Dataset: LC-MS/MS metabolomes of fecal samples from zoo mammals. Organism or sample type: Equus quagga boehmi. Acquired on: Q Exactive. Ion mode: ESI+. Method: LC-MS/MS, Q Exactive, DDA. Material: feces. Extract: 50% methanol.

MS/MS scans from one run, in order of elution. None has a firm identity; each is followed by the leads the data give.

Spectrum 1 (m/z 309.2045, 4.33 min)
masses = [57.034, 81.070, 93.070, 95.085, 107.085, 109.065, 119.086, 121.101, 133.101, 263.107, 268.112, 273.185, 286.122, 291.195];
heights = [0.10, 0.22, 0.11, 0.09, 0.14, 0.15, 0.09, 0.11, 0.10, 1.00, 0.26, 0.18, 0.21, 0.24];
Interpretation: Ion formula C18H29O4+; adduct and structure open.

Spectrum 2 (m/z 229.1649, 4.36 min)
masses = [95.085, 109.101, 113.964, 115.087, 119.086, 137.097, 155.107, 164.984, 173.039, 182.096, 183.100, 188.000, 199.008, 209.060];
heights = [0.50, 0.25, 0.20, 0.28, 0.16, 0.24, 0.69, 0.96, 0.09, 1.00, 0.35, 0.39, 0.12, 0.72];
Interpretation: Ion formula C10H21N4O2+; adduct and structure open. This scan alone may not settle the call.

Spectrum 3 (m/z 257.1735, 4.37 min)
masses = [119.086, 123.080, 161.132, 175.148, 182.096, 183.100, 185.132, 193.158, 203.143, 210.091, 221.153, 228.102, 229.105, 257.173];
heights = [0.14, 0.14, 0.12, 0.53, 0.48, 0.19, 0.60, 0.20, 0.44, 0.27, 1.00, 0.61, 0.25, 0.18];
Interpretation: Tentatively the lipid FA 14:2;O2 (C14H24O4, [M+H]+).
Peak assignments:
m/z 257.173 C14H25O4+ precursor
m/z 221.153 C14H21O2+
m/z 203.143 C14H19O+
m/z 193.158 C13H21O+
m/z 185.132 C14H17+
m/z 175.148 C13H19+
m/z 161.132 C12H17+
m/z 123.080 C8H11O+
m/z 119.086 C9H11+

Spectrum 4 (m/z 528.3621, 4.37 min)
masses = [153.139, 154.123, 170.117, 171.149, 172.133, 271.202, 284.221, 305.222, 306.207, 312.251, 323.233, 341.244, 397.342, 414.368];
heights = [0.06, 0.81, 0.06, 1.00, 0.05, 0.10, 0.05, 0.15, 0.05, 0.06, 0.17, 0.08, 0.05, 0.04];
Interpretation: By mass alone: 171.149 C9H19N2O+, 170.117 C9H16NO2+, 154.123 C9H16NO+, 153.139 C9H17N2+. Ranked ion formulas (unconfirmed): C27H50N3O7+ (91% of fragment height). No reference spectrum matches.

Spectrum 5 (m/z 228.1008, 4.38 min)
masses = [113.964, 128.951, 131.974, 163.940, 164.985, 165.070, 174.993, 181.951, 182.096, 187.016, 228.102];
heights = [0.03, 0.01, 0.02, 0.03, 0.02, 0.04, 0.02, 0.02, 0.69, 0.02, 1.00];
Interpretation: Tentative composition C14H14NO2+.
Peak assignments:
m/z 228.102 C14H14NO2+ precursor
m/z 182.096 C13H12N+
m/z 165.070 C13H9+

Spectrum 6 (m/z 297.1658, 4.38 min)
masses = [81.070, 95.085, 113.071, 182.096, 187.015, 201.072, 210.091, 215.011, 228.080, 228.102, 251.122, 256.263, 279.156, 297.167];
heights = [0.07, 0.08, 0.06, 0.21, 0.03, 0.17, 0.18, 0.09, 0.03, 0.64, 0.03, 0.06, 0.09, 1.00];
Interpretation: Ion formula C14H26NaO5+; adduct and structure open. Another ion of the same compound would help confirm this.

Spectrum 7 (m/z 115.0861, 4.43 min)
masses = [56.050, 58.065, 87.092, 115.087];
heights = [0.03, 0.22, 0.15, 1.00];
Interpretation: [M+H]+ of C5H10N2O; best candidate, uncertain: 1,3-Dimethyl-2-imidazolidinone, CN1CCN(C)C1=O.
Peak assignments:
m/z 115.087 C5H11N2O+ precursor
m/z 87.092 C4H11N2+
m/z 58.065 C3H8N+
m/z 56.050 C3H6N+
Possible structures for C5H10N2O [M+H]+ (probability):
68% 1,3-Dimethyl-2-imidazolidinone, CN1CCN(C)C1=O
7% 1-methylpiperazin-2-one, CN1CCNCC1=O
25% something else

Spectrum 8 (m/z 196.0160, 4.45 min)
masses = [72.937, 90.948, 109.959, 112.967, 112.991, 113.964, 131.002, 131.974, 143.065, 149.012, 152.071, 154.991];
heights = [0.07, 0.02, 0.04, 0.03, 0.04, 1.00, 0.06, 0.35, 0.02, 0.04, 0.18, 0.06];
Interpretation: Likely iron adduct ion: FeC6H10N3O+.

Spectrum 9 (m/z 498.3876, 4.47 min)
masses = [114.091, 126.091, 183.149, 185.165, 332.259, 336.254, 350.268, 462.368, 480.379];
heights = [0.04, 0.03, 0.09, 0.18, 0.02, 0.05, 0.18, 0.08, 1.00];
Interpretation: Tentative composition C27H52N3O5+. This scan alone may not settle the call.
Peak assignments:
m/z 480.379 C27H50N3O4+
m/z 462.368 C27H48N3O3+
m/z 350.268 C21H36NO3+
m/z 336.254 C20H34NO3+
m/z 185.165 C10H21N2O+
m/z 183.149 C10H19N2O+

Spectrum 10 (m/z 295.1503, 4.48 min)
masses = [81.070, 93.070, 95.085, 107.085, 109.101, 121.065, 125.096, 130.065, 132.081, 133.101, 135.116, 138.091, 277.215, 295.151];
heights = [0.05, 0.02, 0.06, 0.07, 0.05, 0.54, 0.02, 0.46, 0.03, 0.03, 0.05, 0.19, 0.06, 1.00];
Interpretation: By mass alone: 135.116 C10H15+, 133.101 C10H13+, 109.101 C8H13+, 107.085 C8H11+, 95.085 C7H11+, 81.070 C6H9+. No confident formula. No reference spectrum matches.

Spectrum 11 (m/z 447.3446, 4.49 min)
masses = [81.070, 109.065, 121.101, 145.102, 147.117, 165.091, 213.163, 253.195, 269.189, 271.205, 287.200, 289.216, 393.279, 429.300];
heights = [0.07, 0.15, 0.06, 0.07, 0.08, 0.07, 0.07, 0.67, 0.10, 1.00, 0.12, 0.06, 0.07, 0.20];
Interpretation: Tentative composition C28H47O4+.
Peak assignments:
m/z 289.216 C19H29O2+
m/z 287.200 C19H27O2+
m/z 271.205 C19H27O+
m/z 213.163 C16H21+
m/z 165.091 C10H13O2+
m/z 147.117 C11H15+
m/z 145.102 C11H13+
m/z 121.101 C9H13+
m/z 109.065 C7H9O+
m/z 81.070 C6H9+

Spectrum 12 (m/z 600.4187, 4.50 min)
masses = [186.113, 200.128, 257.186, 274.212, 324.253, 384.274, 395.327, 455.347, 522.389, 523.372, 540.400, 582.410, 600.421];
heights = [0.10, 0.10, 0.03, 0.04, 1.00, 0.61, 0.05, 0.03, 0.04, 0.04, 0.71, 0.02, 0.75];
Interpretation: Mass differences fit C2H4O2 to 540.400. Ranked ion formulas (unconfirmed): C31H58N3O8+ (96% of fragment height). Assuming C31H58N3O8+: main product ions: 540.400 C29H54N3O6+, 522.389 C29H52N3O5+, 395.327 C23H43N2O3+, 384.274 C21H38NO5+, 324.253 C19H34NO3+, 200.128 C10H18NO3+, 186.113 C9H16NO3+. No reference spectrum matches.

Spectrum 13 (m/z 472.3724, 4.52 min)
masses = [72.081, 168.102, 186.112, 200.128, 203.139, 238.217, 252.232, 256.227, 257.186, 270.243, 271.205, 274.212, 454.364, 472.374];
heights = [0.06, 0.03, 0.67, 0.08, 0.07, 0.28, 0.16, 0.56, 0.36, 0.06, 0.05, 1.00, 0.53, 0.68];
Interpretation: Tentative composition C25H50N3O5+. This scan alone may not settle the call.
Peak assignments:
m/z 472.374 C25H50N3O5+ precursor
m/z 454.364 C25H48N3O4+
m/z 274.212 C13H28N3O3+
m/z 270.243 C16H32NO2+
m/z 257.186 C13H25N2O3+
m/z 256.227 C15H30NO2+
m/z 252.232 C16H30NO+
m/z 238.217 C15H28NO+
m/z 203.139 C9H19N2O3+
m/z 200.128 C10H18NO3+
m/z 186.112 C9H16NO3+
m/z 72.081 C4H10N+

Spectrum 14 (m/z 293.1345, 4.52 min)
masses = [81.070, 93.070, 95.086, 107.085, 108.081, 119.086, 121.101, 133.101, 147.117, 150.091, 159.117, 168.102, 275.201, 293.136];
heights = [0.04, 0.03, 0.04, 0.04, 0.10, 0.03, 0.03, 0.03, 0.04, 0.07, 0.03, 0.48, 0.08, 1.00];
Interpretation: Ion C14H22NaO5+, likely [M+Na]+ of C14H22O5; structure open.

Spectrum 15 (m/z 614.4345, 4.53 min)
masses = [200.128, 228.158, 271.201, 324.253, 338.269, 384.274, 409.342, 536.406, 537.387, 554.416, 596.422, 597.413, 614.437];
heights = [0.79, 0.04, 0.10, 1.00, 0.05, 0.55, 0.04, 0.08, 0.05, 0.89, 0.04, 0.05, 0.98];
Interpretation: Mass differences fit C2H4O2 to 554.416. Ranked ion formulas (unconfirmed): C32H60N3O8+ (81% of fragment height). Assuming C32H60N3O8+: assigned ions: 554.416 C30H56N3O6+, 536.406 C30H54N3O5+, 409.342 C24H45N2O3+, 384.274 C21H38NO5+, 338.269 C20H36NO3+, 324.253 C19H34NO3+, 271.201 C14H27N2O3+, 200.128 C10H18NO3+. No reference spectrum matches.
